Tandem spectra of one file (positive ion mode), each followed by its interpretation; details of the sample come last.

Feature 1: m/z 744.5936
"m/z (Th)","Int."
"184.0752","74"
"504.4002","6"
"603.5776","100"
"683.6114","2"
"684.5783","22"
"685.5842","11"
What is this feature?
Ion formula probably C42H83NO7P+. Observed at 21.7 min.

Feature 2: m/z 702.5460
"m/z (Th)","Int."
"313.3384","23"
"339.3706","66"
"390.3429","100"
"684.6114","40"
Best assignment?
Ion formula probably C39H77NO7P+. A better scan would help confirm this. Some main peaks are unassigned, so the spectrum may be mixed. Observed at 21.8 min.

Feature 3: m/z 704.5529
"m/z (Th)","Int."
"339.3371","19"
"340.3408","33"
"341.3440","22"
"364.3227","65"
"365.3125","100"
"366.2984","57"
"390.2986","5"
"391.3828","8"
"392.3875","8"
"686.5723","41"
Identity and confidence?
Ion formula probably C39H77NO7P+. What was isolated is the M+2 isotope of that ion. Observed at 21.9 min.

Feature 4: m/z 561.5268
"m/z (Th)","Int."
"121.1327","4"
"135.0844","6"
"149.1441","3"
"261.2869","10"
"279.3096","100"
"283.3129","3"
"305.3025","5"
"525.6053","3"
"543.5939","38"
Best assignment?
Ion formula probably C37H69O3+. A better scan would help confirm this. Some main peaks are unassigned, so the spectrum may be mixed. Observed at 21.9 min.

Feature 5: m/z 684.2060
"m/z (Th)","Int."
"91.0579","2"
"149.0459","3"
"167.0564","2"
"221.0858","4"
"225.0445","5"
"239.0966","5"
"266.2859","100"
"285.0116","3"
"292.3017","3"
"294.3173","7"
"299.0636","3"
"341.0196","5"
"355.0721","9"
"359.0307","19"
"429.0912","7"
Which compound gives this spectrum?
Reads as siloxane background ion. (p = 0.95). Observed at 22.0 min.

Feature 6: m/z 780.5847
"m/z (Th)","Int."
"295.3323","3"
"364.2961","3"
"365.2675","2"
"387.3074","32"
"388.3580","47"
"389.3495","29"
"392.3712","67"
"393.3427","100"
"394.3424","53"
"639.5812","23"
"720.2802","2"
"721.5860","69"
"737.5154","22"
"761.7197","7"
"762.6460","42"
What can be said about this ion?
Ion formula probably C45H81NO7P+. What was isolated is the M+2 isotope of that ion. Observed at 22.1 min.

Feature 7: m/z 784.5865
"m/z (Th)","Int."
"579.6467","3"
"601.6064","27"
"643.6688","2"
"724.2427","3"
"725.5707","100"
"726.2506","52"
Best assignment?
Ion formula probably C42H84NNaO8P+. A better scan would help confirm this. Observed at 22.1 min.

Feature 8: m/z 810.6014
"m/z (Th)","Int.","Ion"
"146.9826","100","C2H5NaO4P+"
"265.2539","2",""
"467.2557","5","C23H41NaO6P+"
"605.5539","45","C39H73O4+"
"627.5358","71",""
"751.5288","25","C41H77NaO8P+ (C3H9N lost)"
"810.6028","11","C44H86NNaO8P+ (precursor)"
What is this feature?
Ion formula probably C44H86NNaO8P+. A better scan would help confirm this. (p = 0.89). Observed at 22.3 min.

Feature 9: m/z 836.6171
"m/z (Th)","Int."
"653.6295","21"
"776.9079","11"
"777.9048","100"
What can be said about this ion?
Ion formula probably C46H88NNaO8P+. A better scan would help confirm this. Some main peaks are unassigned, so the spectrum may be mixed. Observed at 22.4 min.

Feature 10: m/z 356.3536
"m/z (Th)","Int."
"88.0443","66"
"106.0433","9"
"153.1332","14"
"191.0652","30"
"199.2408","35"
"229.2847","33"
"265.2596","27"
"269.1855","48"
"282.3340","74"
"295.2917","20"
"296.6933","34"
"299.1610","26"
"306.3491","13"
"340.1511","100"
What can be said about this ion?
Ion formula probably C22H46NO2+. Some main peaks are unassigned, so the spectrum may be mixed. Observed at 22.4 min.

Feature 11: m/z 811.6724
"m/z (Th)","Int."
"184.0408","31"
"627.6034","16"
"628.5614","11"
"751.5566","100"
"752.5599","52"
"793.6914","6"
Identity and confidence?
Ion formula probably C47H92N2O6P+. A better scan would help confirm this. Some main peaks are unassigned, so the spectrum may be mixed. Observed at 22.4 min.

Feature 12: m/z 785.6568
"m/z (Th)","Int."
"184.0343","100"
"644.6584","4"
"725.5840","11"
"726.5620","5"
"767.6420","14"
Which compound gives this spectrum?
Ion formula probably C45H90N2O6P+. A better scan would help confirm this. Some main peaks are unassigned, so the spectrum may be mixed. Observed at 22.5 min.

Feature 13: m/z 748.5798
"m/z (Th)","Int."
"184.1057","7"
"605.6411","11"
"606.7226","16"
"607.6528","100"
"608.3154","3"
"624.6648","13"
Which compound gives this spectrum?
Ion formula probably C41H81NO8P+. What was isolated is the M+2 isotope of that ion. Observed at 22.5 min.

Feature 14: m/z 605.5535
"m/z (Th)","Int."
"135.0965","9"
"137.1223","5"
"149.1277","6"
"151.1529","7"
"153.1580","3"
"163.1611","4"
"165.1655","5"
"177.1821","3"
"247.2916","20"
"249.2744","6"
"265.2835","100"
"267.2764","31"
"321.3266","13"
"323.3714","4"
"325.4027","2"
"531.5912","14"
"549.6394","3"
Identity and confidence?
Ion formula probably C39H73O4+. A better scan would help confirm this. Some main peaks are unassigned, so the spectrum may be mixed. Observed at 22.5 min.

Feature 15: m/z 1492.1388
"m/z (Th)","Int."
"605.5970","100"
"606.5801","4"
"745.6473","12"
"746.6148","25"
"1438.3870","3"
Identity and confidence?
Composition C82H161N2O16P2+; not identified further. Another ion of the same compound would help confirm this. Some main peaks are unassigned, so the spectrum may be mixed. Observed at 22.5 min.

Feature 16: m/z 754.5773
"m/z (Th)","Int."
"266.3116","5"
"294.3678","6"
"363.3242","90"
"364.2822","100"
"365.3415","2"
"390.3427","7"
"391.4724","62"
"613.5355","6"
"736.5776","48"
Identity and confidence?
Ion formula probably C43H81NO7P+. A better scan would help confirm this. Observed at 22.6 min.

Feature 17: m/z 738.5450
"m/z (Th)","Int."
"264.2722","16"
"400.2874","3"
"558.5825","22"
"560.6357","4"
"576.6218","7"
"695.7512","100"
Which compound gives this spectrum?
Composition C40H78NNaO7P+; not identified further. A better scan would help confirm this. Some main peaks are unassigned, so the spectrum may be mixed. Observed at 22.7 min.

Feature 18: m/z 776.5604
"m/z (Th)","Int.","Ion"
"93.0703","2",""
"95.0860","5","C7H11+"
"97.0653","3",""
"97.1017","2",""
"109.1017","3",""
"120.9669","25",""
"121.1018","4",""
"135.1177","4",""
"145.9986","7","C2H6NNaO3P+"
"164.0094","41","C2H8NNaO4P+"
"176.9933","2",""
"184.0745","100",""
"279.2701","7","C19H35O+"
"307.3014","7","C21H39O+"
"417.2404","2",""
"465.2404","8","C23H39NaO6P+"
"493.2719","8","C25H43NaO6P+"
"613.5601","9","C41H73O3+"
"635.5413","26",""
"653.5518","4",""
"733.5187","44","C41H75NaO7P+ (C2H5N lost)"
"776.5601","6","C43H80NNaO7P+ (precursor)"
Identity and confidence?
Ion formula probably C43H80NNaO7P+. (p = 0.54). Observed at 22.7 min.

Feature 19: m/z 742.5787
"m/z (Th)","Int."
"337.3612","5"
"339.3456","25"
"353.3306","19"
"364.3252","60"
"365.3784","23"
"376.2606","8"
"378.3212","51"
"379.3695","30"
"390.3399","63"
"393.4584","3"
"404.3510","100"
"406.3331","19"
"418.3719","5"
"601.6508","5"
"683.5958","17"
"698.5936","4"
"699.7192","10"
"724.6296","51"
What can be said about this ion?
Ion formula probably C42H81NO7P+. A better scan would help confirm this. Observed at 22.7 min.

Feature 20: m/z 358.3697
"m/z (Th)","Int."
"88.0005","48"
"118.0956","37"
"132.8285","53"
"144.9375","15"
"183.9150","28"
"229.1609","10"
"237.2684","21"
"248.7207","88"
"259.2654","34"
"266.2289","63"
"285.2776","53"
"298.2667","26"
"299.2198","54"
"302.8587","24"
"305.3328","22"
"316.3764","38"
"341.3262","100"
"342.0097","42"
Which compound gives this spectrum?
Composition C22H48NO2+; not identified further. Observed at 22.8 min.

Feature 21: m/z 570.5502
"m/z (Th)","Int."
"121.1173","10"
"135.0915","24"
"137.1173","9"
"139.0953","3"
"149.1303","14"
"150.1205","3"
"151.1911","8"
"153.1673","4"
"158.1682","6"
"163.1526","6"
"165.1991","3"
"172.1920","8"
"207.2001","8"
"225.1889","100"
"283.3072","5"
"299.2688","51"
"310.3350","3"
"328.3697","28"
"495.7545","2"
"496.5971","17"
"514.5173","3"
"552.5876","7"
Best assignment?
Ion formula probably C35H72NO4+. A better scan would help confirm this. Some main peaks are unassigned, so the spectrum may be mixed. Observed at 22.8 min.

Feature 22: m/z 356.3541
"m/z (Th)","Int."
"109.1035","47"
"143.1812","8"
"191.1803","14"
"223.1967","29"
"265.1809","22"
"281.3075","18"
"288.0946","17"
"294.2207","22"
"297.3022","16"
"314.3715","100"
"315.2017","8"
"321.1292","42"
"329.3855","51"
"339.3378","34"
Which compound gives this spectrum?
Ion formula probably C22H46NO2+. Some main peaks are unassigned, so the spectrum may be mixed. Observed at 22.8 min.

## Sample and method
Sample origin: Homo sapiens
Mass spectrometer: LTQ Orbitrap Velos
Time: 48 h
Material: cells
Strain: HEK293T
Treatment: viral protein orf7b plasmid
Study: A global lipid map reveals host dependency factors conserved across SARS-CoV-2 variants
